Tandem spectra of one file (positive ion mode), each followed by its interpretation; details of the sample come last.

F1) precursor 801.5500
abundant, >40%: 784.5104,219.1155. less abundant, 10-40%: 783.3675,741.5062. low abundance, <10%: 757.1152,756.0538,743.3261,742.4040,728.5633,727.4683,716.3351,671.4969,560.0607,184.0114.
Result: Ion formula probably C48H73N4O6+. This ion alone may not settle the call. RT = 14.6 min

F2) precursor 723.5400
abundant, >40%: 664.4695 [C36H68NNaO6P+ (C3H9N lost)],540.4761 [C34H63NNaO2+ (C5H14NO4P lost)]. less abundant, 10-40%: 723.5427 [C39H77N2NaO6P+ (precursor)]. low abundance, <10%: 665.4744,541.4782,518.4945,146.9822 [C2H5NaO4P+].
Result: A weak lead: SM 34:2;O2, C39H77N2O6P, [M+Na]+. RT = 16.1 min

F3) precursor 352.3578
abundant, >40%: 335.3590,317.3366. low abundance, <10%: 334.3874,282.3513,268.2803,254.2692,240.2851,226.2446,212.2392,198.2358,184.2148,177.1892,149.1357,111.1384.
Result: Ion formula C23H46NO+; adduct and structure open. This scan alone may not settle the call. Much of the strong signal is not assigned to this ion. RT = 15.1 min

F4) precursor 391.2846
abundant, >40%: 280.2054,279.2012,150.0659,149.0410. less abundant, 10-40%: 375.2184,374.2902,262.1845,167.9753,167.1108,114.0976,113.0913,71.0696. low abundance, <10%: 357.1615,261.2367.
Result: Ion formula probably C24H39O4+. Much of the strong signal is not assigned to this ion. RT = 15.3 min

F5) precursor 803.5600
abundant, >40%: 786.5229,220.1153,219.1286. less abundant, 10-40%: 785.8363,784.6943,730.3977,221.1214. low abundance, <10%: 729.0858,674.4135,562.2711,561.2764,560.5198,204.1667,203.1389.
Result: Ion formula probably C48H73N4O6+. What was isolated is the M+2 isotope of that ion. RT = 14.3 min

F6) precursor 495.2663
abundant, >40%: 439.2044 [C26H32O4P+ (C4H8 lost)],383.1417 [C22H24O4P+ (C8H16 lost)]. less abundant, 10-40%: 327.0787 [C18H16O4P+ (C12H24 lost)]. low abundance, <10%: 495.2605.
Result: [M+H]+ of C30H39O4P; best candidate, uncertain: tris(4-tert-butylphenyl) phosphate, CC(C)(C)c1ccc(OP(=O)(Oc2ccc(C(C)(C)C)cc2)Oc2ccc(C(C)(C)C)cc2)cc1. Class: Organic phosphoric acids and derivatives. RT = 14.9 min.
Chance of each structure for C30H39O4P [M+H]+: tris(4-tert-butylphenyl) phosphate, CC(C)(C)c1ccc(OP(=O)(Oc2ccc(C(C)(C)C)cc2)Oc2ccc(C(C)(C)C)cc2)cc1 (53%); Tris(tert-butylphenyl) phosphate, CC(C)(C)c1ccccc1OP(=O)(Oc1ccccc1C(C)(C)C)Oc1ccccc1C(C)(C)C (9%); tris[4-(2-methylpropyl)phenyl] phosphate, CC(C)Cc1ccc(OP(=O)(Oc2ccc(CC(C)C)cc2)Oc2ccc(CC(C)C)cc2)cc1 (6%); not listed (32%)

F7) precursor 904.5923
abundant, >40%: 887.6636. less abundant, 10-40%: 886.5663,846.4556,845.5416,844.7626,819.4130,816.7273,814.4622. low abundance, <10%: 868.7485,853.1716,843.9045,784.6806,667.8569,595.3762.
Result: Ion formula probably C47H87NO13P+. Much of the strong signal is not assigned to this ion. RT = 16.8 min

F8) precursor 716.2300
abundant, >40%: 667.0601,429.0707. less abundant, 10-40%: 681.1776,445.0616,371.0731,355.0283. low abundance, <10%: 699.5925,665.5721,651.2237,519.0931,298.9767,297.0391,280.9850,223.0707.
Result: Reads as siloxane background ion. This scan alone may not settle the call. RT = 15.0 min

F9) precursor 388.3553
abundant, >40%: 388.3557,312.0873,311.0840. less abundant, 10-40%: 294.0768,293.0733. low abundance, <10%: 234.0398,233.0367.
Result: Ion formula C24H47NNaO+; adduct and structure open. This ion alone may not settle the call. RT = 16.3 min

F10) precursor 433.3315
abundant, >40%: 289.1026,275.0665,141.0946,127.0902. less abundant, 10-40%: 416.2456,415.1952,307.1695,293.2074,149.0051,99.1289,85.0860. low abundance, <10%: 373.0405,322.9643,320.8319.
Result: Ion formula probably C27H45O4+. This scan alone may not settle the call. Much of the strong signal is not assigned to this ion. RT = 15.4 min

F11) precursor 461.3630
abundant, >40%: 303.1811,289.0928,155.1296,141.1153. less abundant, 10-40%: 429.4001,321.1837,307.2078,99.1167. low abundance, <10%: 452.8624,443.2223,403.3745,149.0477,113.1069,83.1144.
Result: Ion formula probably C29H49O4+. This scan alone may not settle the call. Much of the strong signal is not assigned to this ion. RT = 16.7 min

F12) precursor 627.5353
abundant, >40%: 341.3056 [C21H41O3+]. less abundant, 10-40%: 627.5363 [C41H71O4+ (precursor)],395.3166 [C24H43O4+],203.1799 [C15H23+],133.1015 [C10H13+],119.0857 [C9H11+],109.1013 [C8H13+],105.0699 [C8H9+],95.0855 [C7H11+],93.0698 [C7H9+],91.0541 [C7H7+]. low abundance, <10%: 131.0858 [C10H11+],123.1171 [C9H15+],121.1014 [C9H13+].
Result: Ion formula probably C41H71O4+. RT = 16.7 min

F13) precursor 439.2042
abundant, >40%: 439.2036 [C26H32O4P+ (precursor)],383.1418 [C22H24O4P+ (C4H8 lost)],327.0789 [C18H16O4P+ (C8H16 lost)].
Result: Likely formula C26H31O4P ([M+H]+, ion C26H32O4P+). RT = 14.9 min.
Chance of each structure for C26H31O4P [M+H]+: bis(4-tert-butylphenyl) phenyl phosphate, CC(C)(C)c1ccc(OP(=O)(Oc2ccccc2)Oc2ccc(C(C)(C)C)cc2)cc1 (30%); bis(2-tert-butylphenyl) phenyl phosphate, CC(C)(C)c1ccccc1OP(=O)(Oc1ccccc1)Oc1ccccc1C(C)(C)C (12%); (2,4-ditert-butylphenyl) diphenyl phosphate, CC(C)(C)c1ccc(OP(=O)(Oc2ccccc2)Oc2ccccc2)c(C(C)(C)C)c1 (3%); not listed (55%)

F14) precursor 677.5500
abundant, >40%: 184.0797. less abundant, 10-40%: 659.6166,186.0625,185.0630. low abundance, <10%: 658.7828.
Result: Ion formula probably C37H76N2O6P+. What was isolated is the M+2 isotope of that ion. RT = 15.8 min

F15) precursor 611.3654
abundant, >40%: 499.2404 [C32H36O3P+ (C8H16 lost)]. less abundant, 10-40%: 555.3029 [C36H44O3P+ (C4H8 lost)],443.1779 [C28H28O3P+ (C12H24 lost)].
Result: Ion formula probably C40H52O3P+. RT = 15.6 min.
Chance of each structure for C40H51O3P [M+H]+: CC(C)(C)c1ccc(OP(Oc2ccc(-c3ccccc3)cc2)Oc2ccc(C(C)(C)C)cc2C(C)(C)C)c(C(C)(C)C)c1 (in silico) (10%); not listed (90%)

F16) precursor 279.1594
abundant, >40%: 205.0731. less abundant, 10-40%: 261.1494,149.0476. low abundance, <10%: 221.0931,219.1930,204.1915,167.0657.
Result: Ion formula C16H23O4+; adduct and structure open. This scan alone may not settle the call. Much of the strong signal is not assigned to this ion. RT = 14.8 min

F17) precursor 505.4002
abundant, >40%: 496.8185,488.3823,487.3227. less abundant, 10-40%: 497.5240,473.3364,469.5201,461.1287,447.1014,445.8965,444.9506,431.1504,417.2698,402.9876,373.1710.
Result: Ion formula probably C30H53N2O4+. This scan alone may not settle the call. RT = 16.6 min

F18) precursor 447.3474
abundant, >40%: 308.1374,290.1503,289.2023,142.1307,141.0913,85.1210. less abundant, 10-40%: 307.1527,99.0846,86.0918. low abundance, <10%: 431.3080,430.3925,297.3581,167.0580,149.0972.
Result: Ion formula probably C28H47O4+. Much of the strong signal is not assigned to this ion. RT = 14.9 min

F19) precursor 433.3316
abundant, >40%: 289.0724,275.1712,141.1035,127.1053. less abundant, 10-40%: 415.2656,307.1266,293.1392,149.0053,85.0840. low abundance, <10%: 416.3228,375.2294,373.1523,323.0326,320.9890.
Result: Ion formula probably C27H45O4+. This scan alone may not settle the call. Much of the strong signal is not assigned to this ion. RT = 14.9 min

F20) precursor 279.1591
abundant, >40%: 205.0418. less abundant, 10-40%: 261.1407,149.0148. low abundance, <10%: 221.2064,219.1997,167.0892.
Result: Ion formula C16H23O4+; adduct and structure open. This scan alone may not settle the call. Much of the strong signal is not assigned to this ion. RT = 15.5 min

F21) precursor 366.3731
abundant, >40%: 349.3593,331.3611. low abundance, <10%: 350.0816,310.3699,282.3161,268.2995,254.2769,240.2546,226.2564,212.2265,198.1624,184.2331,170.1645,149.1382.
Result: Ion formula C24H48NO+; adduct and structure open. This scan alone may not settle the call. Much of the strong signal is not assigned to this ion. RT = 16.3 min

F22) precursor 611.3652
abundant, >40%: 499.2411 [C32H36O3P+ (C8H16 lost)]. less abundant, 10-40%: 555.3040 [C36H44O3P+ (C4H8 lost)],500.2442,443.1789 [C28H28O3P+ (C12H24 lost)]. low abundance, <10%: 556.3074,444.1823.
Result: Ion formula probably C40H52O3P+. RT = 16.2 min.
Chance of each structure for C40H51O3P [M+H]+: CC(C)(C)c1ccc(OP(Oc2ccc(-c3ccccc3)cc2)Oc2ccc(C(C)(C)C)cc2C(C)(C)C)c(C(C)(C)C)c1 (in silico) (10%); not listed (90%)

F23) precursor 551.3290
abundant, >40%: 439.2044 [C26H32O4P+ (C8H16 lost)]. less abundant, 10-40%: 495.2674 [C30H40O4P+ (C4H8 lost)],383.1419 [C22H24O4P+ (C12H24 lost)]. low abundance, <10%: 327.0787.
Result: [M+H]+ of C34H47O4P; best candidate, uncertain: bis(2,4-ditert-butylphenyl) phenyl phosphate, CC(C)(C)c1ccc(OP(=O)(Oc2ccccc2)Oc2ccc(C(C)(C)C)cc2C(C)(C)C)c(C(C)(C)C)c1. RT = 14.9 min.
Chance of each structure for C34H47O4P [M+H]+: bis(2,4-ditert-butylphenyl) phenyl phosphate, CC(C)(C)c1ccc(OP(=O)(Oc2ccccc2)Oc2ccc(C(C)(C)C)cc2C(C)(C)C)c(C(C)(C)C)c1 (55%); not listed (45%)

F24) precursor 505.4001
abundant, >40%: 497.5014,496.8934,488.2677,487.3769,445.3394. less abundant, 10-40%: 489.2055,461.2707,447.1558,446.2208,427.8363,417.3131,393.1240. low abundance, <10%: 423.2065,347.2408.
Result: Ion formula probably C30H53N2O4+. This scan alone may not settle the call. RT = 16.1 min

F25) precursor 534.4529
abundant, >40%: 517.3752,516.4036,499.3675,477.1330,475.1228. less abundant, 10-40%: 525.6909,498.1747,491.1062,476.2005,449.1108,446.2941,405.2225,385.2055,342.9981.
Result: Ion formula probably C33H60NO4+. This scan alone may not settle the call. Much of the strong signal is not assigned to this ion. RT = 15.3 min

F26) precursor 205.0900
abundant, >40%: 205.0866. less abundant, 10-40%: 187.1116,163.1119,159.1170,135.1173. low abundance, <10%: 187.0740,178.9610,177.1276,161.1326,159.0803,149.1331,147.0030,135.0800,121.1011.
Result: Unassigned. RT = 15.3 min

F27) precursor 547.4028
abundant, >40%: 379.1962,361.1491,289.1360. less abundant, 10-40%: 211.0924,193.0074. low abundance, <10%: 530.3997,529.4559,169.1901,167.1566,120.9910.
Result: Ion formula probably C30H59O6S+. This scan alone may not settle the call. Much of the strong signal is not assigned to this ion. RT = 16.7 min

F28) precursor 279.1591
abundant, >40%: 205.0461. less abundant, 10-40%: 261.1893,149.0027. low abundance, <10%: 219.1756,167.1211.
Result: Ion formula C16H23O4+; adduct and structure open. This scan alone may not settle the call. Much of the strong signal is not assigned to this ion. RT = 16.1 min

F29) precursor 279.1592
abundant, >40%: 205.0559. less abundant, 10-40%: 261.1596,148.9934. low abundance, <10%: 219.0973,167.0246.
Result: Ion formula C16H23O4+; adduct and structure open. This scan alone may not settle the call. Much of the strong signal is not assigned to this ion. RT = 16.5 min

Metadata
Acquired on: LTQ Velos ETD
Method: lipidomics LC-MS/MS positive mode
Run type: pooled QC
Title: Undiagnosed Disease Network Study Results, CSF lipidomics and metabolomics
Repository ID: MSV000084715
